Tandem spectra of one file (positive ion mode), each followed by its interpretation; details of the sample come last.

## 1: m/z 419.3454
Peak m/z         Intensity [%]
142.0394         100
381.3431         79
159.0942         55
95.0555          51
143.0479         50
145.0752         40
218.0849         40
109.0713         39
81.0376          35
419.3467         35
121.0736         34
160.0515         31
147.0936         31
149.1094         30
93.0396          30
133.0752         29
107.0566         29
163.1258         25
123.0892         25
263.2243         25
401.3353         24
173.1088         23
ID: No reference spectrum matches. No formula scored well. Precursor loses H2O to 401.3353. Fragments with one fitting formula: 145.0752 C9H9N2+, 133.0752 C8H9N2+. RT 6.7 min.

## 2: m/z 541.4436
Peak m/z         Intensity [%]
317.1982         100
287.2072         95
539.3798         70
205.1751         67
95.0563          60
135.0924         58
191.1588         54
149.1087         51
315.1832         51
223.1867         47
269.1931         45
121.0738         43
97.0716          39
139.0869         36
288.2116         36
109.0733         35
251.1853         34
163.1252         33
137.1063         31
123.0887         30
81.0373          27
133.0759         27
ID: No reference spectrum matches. No formula scored well. Fragments with one fitting formula: 139.0869 C7H11N2O+, 133.0759 C8H9N2+. RT 6.8 min.

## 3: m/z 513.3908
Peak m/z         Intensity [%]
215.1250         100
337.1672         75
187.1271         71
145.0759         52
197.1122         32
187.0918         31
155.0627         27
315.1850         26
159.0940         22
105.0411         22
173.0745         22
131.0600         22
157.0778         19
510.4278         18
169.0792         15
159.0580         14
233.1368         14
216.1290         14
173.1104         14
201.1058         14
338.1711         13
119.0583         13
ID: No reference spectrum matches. No formula scored well. Fragments with one fitting formula: 145.0759 C9H9N2+, 131.0600 C8H7N2+. RT 6.8 min.

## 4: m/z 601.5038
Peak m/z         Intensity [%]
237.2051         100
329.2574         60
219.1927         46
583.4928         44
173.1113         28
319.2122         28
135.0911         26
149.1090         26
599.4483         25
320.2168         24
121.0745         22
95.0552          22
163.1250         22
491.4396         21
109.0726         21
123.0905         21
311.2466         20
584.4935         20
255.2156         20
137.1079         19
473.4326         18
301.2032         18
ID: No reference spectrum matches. No formula scored well. Precursor loses H2O to 583.4928. Fragments with one fitting formula: 137.1079 C8H13N2+, 135.0911 C8H11N2+. RT 6.8 min.

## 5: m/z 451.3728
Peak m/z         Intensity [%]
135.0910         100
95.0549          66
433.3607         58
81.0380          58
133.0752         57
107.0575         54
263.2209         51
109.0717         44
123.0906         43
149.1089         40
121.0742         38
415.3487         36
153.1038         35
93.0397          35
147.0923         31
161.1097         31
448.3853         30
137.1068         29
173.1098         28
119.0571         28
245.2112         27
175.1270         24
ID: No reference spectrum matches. No formula scored well. Precursor loses H2O to 433.3607. Fragments with one fitting formula: 137.1068 C8H13N2+, 135.0910 C8H11N2+, 133.0752 C8H9N2+. RT 6.9 min.

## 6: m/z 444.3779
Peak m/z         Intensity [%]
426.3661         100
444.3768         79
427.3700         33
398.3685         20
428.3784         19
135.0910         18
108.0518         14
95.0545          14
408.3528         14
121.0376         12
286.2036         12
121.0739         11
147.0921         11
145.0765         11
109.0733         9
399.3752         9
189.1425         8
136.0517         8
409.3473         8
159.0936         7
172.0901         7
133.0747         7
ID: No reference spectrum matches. No formula scored well. Precursor loses H2O to 426.3661. Fragments with one fitting formula: 147.0921 C9H11N2+, 145.0765 C9H9N2+, 135.0910 C8H11N2+. RT 6.9 min.

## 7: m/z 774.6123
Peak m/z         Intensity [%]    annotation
594.5443         100              C37H72NO4+ (C6H12O6 lost)
184.0525         59               C12H8O2+•
294.2660         54
276.2545         50               C15H34NO3+
595.5489         49
576.5329         45               C37H70NO3+ (C6H14O7 lost)
300.2766         38
259.2266         37               C15H31O3+
277.2394         35               C18H31NO+•
282.2659         25
558.5223         19
577.5344         18
295.2577         14
205.1770         12
301.2807         12
161.1088         11
247.2258         11               C14H31O3+
771.5576         10
596.5491         10
124.0115         9
147.0922         9
595.4729         9
ID: Likely the lipid HexCer 37:1;O4 (C43H83NO10, [M+H]+). (p = 0.75). RT 6.9 min.

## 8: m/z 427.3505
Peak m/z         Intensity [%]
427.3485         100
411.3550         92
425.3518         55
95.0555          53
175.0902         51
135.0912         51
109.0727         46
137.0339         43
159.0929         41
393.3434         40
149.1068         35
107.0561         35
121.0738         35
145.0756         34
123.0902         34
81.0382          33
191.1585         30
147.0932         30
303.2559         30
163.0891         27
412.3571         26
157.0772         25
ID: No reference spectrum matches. No formula scored well. Fragments with one fitting formula: 149.1068 C9H13N2+, 145.0756 C9H9N2+, 135.0912 C8H11N2+. RT 7.0 min.

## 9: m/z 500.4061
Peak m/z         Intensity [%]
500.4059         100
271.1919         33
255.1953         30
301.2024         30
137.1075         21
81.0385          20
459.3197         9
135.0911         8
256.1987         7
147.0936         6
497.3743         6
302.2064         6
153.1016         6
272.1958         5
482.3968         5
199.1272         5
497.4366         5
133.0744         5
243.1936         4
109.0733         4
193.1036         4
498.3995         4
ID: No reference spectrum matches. Candidate ion formulas, none certain: C27H54N3O5+ (score 0.59, explains 58%). If right, neutral C27H53N3O5, [M+H]+. Assuming C27H54N3O5+: fragments: 482.3968 C27H52N3O4+, 301.2024 C16H29O5+, 271.1919 C15H27O4+, 255.1953 C15H27O3+, 153.1016 C8H13N2O+, 137.1075 C8H13N2+, 135.0911 C8H11N2+. RT 7.1 min.

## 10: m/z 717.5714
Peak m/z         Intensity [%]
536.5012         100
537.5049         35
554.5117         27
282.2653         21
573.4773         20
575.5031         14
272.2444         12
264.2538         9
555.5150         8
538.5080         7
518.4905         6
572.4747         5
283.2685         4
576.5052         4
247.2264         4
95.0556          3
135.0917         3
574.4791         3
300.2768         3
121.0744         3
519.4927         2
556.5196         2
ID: Tentative composition C40H78NO9+. What was isolated is the M+1 isotope of that ion. (p = 0.63). RT 7.1 min.

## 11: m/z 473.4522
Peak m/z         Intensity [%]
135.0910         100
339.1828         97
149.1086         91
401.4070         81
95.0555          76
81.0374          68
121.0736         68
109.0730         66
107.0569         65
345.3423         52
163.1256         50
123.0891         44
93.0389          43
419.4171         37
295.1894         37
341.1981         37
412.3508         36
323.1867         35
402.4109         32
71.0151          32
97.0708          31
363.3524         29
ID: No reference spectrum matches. No formula scored well. Fragments with one fitting formula: 135.0910 C8H11N2+. RT 7.1 min.

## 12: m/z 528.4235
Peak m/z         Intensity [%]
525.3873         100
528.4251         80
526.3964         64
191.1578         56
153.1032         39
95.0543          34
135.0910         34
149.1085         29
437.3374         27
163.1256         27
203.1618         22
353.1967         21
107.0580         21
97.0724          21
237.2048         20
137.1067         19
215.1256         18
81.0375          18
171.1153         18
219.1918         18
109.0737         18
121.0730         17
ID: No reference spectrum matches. No formula scored well. Fragments with one fitting formula: 137.1067 C8H13N2+, 135.0910 C8H11N2+. RT 7.1 min.

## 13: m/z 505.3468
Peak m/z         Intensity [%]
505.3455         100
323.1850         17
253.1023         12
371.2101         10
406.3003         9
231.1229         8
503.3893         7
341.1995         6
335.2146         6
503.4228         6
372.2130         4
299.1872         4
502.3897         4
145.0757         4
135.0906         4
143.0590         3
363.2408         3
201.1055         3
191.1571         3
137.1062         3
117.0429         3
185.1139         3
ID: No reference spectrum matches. No formula scored well. Fragments with one fitting formula: 145.0757 C9H9N2+. RT 7.2 min.

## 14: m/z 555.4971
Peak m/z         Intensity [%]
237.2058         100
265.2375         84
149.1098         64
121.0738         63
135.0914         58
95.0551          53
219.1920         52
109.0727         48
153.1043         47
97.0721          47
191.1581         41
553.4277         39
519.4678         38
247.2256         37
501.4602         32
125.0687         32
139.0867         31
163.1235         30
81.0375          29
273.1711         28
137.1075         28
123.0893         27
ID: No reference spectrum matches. No formula scored well. Fragments with one fitting formula: 139.0867 C7H11N2O+, 137.1075 C8H13N2+, 135.0914 C8H11N2+. RT 7.4 min.

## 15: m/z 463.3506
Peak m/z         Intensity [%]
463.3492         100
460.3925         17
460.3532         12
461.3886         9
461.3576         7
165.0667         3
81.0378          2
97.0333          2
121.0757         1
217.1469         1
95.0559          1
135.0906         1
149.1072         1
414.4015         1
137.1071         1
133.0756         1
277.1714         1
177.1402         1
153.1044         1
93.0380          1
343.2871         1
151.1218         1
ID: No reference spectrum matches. No formula scored well. Fragments with one fitting formula: 149.1072 C9H13N2+, 137.1071 C8H13N2+, 121.0757 C7H9N2+. RT 7.4 min.

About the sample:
Organism or sample type: Asterophora lycoperdoides
Acquired on: impact HD
Extract: methanol
Setting: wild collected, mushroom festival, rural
Material: mushroom fruiting body tissue
Title: Mount Pisgah Mushrooms 2019 Samples
Tags: Mushrooms, Mount Pisgah
MassIVE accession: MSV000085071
